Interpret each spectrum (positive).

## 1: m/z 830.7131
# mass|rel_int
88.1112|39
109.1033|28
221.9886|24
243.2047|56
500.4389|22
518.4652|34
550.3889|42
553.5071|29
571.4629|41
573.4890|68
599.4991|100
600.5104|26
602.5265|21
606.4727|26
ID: Small ions: 88.1112 C5H14N+.

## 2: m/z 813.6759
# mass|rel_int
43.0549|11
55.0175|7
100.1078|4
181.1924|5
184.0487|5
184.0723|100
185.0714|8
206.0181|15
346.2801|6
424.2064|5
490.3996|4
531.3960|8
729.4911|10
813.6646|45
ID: Small ions: 55.0175 C3H3O+, 43.0549 C3H7+.

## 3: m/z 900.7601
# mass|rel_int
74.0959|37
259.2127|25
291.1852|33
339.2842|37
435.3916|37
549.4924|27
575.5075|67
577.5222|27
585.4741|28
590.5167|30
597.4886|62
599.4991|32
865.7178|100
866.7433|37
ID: Precursor loses H2O + NH3 to 865.7178. Small ions: 74.0959 C4H12N+.

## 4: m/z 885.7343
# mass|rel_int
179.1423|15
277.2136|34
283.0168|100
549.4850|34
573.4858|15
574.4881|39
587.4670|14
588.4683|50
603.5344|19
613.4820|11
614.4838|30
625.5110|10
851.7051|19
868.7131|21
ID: No annotation.

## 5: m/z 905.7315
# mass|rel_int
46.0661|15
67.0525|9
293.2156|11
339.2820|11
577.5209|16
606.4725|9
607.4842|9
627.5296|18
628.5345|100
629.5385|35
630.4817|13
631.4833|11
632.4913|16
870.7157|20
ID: Small ions: 46.0661 C2H8N+.

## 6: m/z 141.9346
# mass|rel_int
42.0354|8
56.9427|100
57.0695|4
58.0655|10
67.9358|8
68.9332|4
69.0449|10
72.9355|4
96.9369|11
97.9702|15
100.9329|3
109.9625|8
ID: Likely inorganic or metal-containing ion.

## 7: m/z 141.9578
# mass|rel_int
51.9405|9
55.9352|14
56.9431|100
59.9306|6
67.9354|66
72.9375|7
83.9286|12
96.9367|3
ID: Likely inorganic or metal-containing ion.

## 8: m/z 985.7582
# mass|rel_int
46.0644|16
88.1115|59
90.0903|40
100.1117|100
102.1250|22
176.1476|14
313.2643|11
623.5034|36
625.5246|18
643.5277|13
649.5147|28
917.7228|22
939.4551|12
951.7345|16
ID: Small ions: 100.1117 C6H14N+, 90.0903 C4H12NO+, 88.1115 C5H14N+, 46.0644 C2H8N+.

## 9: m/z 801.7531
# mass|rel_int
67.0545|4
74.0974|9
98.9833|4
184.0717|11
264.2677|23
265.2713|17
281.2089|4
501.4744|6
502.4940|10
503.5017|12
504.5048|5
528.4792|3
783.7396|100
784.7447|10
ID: Precursor loses H2O to 783.7396. Small ions: 74.0974 C4H12N+.

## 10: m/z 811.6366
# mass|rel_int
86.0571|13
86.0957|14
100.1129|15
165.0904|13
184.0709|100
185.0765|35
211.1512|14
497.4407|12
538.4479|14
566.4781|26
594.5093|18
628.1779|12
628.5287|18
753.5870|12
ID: Small ions: 100.1129 C6H14N+, 86.0957 C5H12N+.

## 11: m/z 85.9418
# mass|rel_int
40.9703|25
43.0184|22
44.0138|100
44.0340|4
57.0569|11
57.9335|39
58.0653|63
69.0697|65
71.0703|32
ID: No annotation.

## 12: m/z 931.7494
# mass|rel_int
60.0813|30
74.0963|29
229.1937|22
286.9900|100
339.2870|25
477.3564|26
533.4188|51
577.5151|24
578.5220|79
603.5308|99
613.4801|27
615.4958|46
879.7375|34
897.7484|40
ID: Small ions: 74.0963 C4H12N+, 60.0813 C3H10N+.

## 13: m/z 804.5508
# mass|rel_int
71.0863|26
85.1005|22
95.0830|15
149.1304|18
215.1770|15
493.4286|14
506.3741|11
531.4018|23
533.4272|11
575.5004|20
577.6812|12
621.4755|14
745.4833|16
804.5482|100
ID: A weak lead: PC O-36:5;O, C44H80NO8P, [M+Na]+.
Annotated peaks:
804.5482: C44H80NNaO8P+ (precursor)
493.4286: C34H55NO+•
85.1005: C6H13+
71.0863: C5H11+

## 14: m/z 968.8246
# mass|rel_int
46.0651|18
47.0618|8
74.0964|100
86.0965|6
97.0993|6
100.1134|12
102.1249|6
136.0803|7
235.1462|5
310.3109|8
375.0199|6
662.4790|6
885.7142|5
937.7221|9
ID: Small ions: 86.0965 C5H12N+, 74.0964 C4H12N+, 46.0651 C2H8N+.

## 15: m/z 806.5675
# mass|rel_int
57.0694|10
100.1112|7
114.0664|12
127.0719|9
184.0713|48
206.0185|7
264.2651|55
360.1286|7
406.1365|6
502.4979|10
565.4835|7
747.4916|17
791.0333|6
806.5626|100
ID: Tentative composition C46H81NO8P+.

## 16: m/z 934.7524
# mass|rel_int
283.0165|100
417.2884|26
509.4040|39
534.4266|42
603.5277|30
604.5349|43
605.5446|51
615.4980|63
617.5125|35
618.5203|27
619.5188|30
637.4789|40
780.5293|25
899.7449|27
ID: Unknown.

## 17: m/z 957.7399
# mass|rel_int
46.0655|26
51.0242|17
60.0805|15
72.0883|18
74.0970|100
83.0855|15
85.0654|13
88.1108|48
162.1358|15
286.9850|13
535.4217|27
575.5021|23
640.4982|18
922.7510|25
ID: Small ions: 88.1108 C5H14N+, 85.0654 C5H9O+, 83.0855 C6H11+, 74.0970 C4H12N+, 60.0805 C3H10N+, 46.0655 C2H8N+.

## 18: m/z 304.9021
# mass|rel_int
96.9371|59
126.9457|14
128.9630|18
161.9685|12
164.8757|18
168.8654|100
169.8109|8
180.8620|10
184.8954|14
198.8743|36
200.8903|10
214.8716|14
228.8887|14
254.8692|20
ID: Likely inorganic or metal-containing ion.

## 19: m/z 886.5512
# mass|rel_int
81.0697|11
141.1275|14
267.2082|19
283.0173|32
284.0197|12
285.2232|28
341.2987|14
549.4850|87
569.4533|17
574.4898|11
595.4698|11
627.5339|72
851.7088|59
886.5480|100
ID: Small ions: 81.0697 C6H9+.

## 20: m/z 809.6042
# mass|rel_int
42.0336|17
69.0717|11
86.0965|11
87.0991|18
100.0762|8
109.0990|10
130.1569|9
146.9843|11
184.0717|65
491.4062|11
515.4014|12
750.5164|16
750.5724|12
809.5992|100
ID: A weak lead: PS 36:0, C42H82NO10P, [M+NH4]+.
Annotated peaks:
809.5992: C42H86N2O10P+ (precursor)
515.4014: C28H55N2O6+
491.4062: C26H55N2O6+
184.0717: C5H15NO4P+
146.9843: C4H4O4P+
100.0762: C5H10NO+
86.0965: C5H12N+
42.0336: C2H4N+

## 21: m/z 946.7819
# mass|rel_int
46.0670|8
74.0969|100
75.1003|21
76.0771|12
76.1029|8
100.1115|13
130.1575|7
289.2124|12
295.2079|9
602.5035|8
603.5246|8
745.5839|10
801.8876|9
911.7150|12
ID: Tentative composition C61H104NO6+.

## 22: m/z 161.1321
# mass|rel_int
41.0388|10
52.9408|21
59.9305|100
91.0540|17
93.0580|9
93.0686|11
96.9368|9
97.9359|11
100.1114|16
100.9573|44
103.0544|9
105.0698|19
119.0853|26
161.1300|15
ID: Tentative composition C12H17+. Much of the strong signal is not assigned to this ion.

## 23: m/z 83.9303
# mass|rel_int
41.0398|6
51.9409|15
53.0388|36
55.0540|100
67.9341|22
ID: Unknown.

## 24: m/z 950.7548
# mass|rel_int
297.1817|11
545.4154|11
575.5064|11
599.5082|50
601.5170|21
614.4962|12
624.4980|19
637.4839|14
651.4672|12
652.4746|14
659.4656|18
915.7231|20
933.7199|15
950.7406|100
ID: No annotation.

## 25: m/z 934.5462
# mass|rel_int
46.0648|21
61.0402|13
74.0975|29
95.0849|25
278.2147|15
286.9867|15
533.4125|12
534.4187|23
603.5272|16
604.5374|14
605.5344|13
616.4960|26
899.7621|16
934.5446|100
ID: Small ions: 95.0849 C7H11+, 74.0975 C4H12N+, 46.0648 C2H8N+.

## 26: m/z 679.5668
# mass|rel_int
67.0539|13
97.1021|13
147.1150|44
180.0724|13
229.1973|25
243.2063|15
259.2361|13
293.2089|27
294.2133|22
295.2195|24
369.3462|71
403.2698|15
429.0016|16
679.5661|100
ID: Small ions: 97.1021 C7H13+, 67.0539 C5H7+.

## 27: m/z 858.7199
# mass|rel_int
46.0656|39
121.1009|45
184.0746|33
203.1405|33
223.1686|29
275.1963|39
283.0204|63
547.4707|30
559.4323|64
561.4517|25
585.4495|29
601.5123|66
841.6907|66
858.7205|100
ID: Precursor loses NH3 to 841.6907. Small ions: 121.1009 C9H13+, 46.0656 C2H8N+.

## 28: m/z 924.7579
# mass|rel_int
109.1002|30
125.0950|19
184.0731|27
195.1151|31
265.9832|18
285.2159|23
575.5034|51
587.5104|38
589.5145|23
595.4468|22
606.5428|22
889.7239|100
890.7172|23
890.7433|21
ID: Precursor loses H2O + NH3 to 889.7239.

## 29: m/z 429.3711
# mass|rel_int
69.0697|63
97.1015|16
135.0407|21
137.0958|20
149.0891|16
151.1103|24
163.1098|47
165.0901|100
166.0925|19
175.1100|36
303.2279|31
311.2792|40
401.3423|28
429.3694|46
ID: Tentative composition C29H49O2+.
Annotated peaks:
429.3694: C29H49O2+ (precursor)
401.3423: C27H45O2+
165.0901: C10H13O2+
151.1103: C10H15O+
137.0958: C9H13O+
97.1015: C7H13+
69.0697: C5H9+

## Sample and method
Species: Homo sapiens
Mass spectrometer: 6545 Q-TOF LC/MS
Study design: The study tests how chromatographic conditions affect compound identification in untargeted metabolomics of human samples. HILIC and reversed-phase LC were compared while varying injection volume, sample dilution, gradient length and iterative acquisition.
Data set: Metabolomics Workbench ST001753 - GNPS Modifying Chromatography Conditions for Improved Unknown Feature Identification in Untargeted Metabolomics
